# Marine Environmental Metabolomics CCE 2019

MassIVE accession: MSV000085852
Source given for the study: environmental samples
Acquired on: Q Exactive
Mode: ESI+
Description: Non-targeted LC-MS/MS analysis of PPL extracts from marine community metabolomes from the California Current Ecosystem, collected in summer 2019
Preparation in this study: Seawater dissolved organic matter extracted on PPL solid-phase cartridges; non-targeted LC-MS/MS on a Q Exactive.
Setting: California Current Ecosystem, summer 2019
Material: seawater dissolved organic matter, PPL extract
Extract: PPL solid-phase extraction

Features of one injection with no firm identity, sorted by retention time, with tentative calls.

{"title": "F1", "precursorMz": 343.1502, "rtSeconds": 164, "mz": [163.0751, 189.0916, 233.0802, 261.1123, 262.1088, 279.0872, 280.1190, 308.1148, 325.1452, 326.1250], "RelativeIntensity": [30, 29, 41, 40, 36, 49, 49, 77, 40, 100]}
Tentative composition C15H23N2O7+.
Peak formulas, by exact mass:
  m/z 163.0751 C10H11O2+
  m/z 189.0916 C12H13O2+
  m/z 262.1088 C14H16NO4+
  m/z 279.0872 C14H15O6+
  m/z 280.1190 C14H18NO5+
  m/z 308.1148 C15H18NO6+
  m/z 326.1250 C15H20NO7+

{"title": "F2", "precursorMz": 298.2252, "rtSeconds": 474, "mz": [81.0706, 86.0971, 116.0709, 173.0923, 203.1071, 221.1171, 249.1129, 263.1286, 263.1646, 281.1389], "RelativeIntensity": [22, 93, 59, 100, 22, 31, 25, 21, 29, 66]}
Small ions: 86.0971 C5H12N+, 81.0706 C6H9+. Formula: undetermined. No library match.

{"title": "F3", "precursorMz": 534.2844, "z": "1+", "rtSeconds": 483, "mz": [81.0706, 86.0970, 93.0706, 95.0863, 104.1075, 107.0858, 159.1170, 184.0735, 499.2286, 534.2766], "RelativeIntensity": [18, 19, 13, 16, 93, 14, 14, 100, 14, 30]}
Ranked ion formulas (unconfirmed): C32H40NO6+ 0.74; C24H44N3O8S+ 0.16. Under C32H40NO6+: peaks explained: 159.1170 C12H15+, 107.0858 C8H11+, 104.1075 C5H14NO+, 95.0863 C7H11+, 93.0706 C7H9+, 86.0970 C5H12N+, 81.0706 C6H9+. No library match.

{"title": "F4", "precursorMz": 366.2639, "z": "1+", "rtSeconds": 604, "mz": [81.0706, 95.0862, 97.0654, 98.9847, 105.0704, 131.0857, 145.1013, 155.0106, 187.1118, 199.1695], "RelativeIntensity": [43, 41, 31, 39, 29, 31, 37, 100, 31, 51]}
C21H36NO4+; most likely C21H32O4 as [M+NH4]+. No structure assigned.
Peak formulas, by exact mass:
  m/z 81.0706 C6H9+
  m/z 95.0862 C7H11+
  m/z 97.0654 C6H9O+
  m/z 105.0704 C8H9+
  m/z 131.0857 C10H11+
  m/z 187.1118 C13H15O+
  m/z 199.1695 C12H23O2+

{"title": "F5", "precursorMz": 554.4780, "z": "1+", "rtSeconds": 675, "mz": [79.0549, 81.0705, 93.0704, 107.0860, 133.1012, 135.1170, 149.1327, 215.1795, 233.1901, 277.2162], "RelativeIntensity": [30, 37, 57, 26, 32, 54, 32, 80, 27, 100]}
Small ions: 149.1327 C11H17+, 135.1170 C10H15+, 107.0860 C8H11+, 93.0704 C7H9+, 81.0705 C6H9+, 79.0549 C6H7+. Formula: undetermined. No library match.

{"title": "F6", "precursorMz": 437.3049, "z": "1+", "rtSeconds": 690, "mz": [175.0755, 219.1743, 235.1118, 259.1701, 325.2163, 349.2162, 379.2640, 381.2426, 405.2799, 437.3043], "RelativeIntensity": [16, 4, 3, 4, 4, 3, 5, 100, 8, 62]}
The ion is C29H41O3+.

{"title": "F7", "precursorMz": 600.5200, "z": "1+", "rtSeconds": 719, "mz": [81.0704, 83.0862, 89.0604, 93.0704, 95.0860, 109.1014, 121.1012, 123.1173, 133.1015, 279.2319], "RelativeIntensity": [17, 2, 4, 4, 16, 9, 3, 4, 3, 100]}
Tentative composition C35H70NO6+. This spectrum alone may not be enough to confirm it.
Peak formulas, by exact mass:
  m/z 81.0704 C6H9+
  m/z 93.0704 C7H9+
  m/z 95.0860 C7H11+
  m/z 109.1014 C8H13+
  m/z 279.2319 C18H31O2+

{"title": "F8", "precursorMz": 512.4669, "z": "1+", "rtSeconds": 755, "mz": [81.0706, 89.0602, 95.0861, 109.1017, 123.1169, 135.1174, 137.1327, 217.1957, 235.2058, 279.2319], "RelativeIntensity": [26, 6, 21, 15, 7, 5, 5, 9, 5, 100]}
Small ions: 135.1174 C10H15+, 123.1169 C9H15+, 109.1017 C8H13+, 95.0861 C7H11+, 89.0602 C4H9O2+, 81.0706 C6H9+. Formula: undetermined. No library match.

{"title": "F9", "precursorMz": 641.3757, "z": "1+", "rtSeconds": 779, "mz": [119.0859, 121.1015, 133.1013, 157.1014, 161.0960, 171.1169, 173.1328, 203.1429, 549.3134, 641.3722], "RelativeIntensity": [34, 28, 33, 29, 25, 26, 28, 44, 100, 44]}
Small ions: 173.1328 C13H17+, 157.1014 C12H13+, 119.0859 C9H11+. Formula: undetermined. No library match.
